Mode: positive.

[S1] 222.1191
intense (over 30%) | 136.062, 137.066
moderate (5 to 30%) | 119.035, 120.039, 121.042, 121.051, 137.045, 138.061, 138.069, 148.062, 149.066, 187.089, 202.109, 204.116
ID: Unknown. The spectrum may be mixed. Retention 187 s. Collision energy 60.

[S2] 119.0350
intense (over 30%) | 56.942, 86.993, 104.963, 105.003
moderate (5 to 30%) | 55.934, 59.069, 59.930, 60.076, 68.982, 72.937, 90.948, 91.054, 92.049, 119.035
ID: The ion is C5H3N4+. Possibly formed in the source. Some main peaks are unassigned, so the spectrum may be mixed. The spectrum may be mixed. Retention 188 s. Collision energy 60.

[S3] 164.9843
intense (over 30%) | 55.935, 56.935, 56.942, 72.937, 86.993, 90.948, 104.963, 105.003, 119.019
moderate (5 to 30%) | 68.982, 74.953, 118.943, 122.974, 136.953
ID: Reads as inorganic or metal-containing ion. Estimated probability 0.80. The spectrum may be mixed. Retention 189 s. Collision energy 60.

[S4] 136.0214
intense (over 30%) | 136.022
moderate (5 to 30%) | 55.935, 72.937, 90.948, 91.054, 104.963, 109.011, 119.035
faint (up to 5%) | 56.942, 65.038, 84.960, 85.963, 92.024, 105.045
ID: The ion is C7H6NS+. The spectrum may be mixed. Retention 189 s. Collision energy 60.

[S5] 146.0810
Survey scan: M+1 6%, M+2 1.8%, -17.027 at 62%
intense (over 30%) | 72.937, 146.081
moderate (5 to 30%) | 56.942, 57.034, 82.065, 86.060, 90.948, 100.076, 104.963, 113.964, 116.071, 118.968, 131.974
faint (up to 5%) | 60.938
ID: Ion formula probably C6H12NO3+. Retention 191 s. Collision energy 60.

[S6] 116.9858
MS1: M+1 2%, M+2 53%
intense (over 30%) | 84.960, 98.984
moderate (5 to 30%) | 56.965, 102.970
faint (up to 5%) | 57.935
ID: Reads as inorganic or metal-containing ion. Estimated probability 0.80. Retention 192 s. Collision energy 60.

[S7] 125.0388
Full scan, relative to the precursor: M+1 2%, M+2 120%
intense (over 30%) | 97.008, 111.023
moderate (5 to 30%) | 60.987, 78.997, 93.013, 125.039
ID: Likely aluminium adduct ion: AlC2H10O4+. Estimated probability 0.86. Retention 193 s. Collision energy 60.

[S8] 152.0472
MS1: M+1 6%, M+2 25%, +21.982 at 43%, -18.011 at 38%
intense (over 30%) | 58.065 [C3H8N+ (loss of C3H3KO)], 59.073, 84.960, 152.047 [precursor]
moderate (5 to 30%) | 56.965, 58.943, 78.997, 87.993, 97.007, 102.970, 106.004, 106.963, 111.023, 120.020 [C5H7KN+ (loss of CH4O)]
ID: Tentatively Caprolactam, OC1=NCCCCC1 (C6H11NO, [M+K]+). This ion alone may not settle the call. Estimated probability 0.60. Retention 193 s. Collision energy 60.

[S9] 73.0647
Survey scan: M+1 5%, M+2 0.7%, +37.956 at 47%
intense (over 30%) | 55.054 [C4H7+ (loss of H2O)], 73.065 [precursor]
moderate (5 to 30%) | 53.039, 58.041
ID: Ion C4H9O+, likely [M+H]+ of C4H8O; structure open. Estimated probability 0.95. Retention 195 s. Collision energy 60.
Ranked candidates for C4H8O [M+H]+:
Butanone, CCC(C)=O, p=0.30
2-methylpropanal, CC(C)C=O, p=0.11
none of these, p=0.59

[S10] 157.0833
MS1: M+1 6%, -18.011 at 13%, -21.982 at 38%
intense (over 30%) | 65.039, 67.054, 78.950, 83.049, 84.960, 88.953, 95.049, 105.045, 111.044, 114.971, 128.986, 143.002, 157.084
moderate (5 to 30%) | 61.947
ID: Not annotated. Retention 199 s. Collision energy 60.

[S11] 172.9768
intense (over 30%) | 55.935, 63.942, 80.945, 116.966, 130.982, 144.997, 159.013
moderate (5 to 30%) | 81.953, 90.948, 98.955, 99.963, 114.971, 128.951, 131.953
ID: Reads as inorganic or metal-containing ion. Estimated probability 0.80. The spectrum may be mixed. Retention 200 s. Collision energy 60.

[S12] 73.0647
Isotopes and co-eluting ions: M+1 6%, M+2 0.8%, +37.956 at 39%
intense (over 30%) | 55.054 [C4H7+ (loss of H2O)], 73.065 [precursor]
moderate (5 to 30%) | 58.041
faint (up to 5%) | 53.039
ID: Ion C4H9O+, likely [M+H]+ of C4H8O; structure open. Estimated probability 0.95. Retention 204 s. Collision energy 60.
Ranked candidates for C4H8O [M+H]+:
Butanone, CCC(C)=O, p=0.30
2-methylpropanal, CC(C)C=O, p=0.11
none of these, p=0.59

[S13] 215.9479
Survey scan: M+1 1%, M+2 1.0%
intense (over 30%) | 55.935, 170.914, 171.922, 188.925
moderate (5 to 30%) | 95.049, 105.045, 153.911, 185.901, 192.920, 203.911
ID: Reads as inorganic or metal-containing ion. Estimated probability 0.80. Retention 205 s. Collision energy 60.

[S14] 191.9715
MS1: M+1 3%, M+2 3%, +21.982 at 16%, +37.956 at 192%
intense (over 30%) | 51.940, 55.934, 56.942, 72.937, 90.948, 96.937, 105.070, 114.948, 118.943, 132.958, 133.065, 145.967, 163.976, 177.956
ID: Reads as inorganic or metal-containing ion. Estimated probability 0.80. Retention 205 s. Collision energy 60.

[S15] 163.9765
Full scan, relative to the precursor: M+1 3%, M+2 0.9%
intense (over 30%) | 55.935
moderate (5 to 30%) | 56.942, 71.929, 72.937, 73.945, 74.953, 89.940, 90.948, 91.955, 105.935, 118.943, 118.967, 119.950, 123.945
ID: Reads as inorganic or metal-containing ion. Estimated probability 0.80. Retention 205 s. Collision energy 60.

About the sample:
Mass spectrometer: Thermo Q Exactive Orbitrap
Study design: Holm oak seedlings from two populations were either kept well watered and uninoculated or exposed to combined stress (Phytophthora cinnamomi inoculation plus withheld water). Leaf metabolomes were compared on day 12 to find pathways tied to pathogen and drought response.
Method: positive mode
Run type: standard
Material: cytokinins mix
Sample: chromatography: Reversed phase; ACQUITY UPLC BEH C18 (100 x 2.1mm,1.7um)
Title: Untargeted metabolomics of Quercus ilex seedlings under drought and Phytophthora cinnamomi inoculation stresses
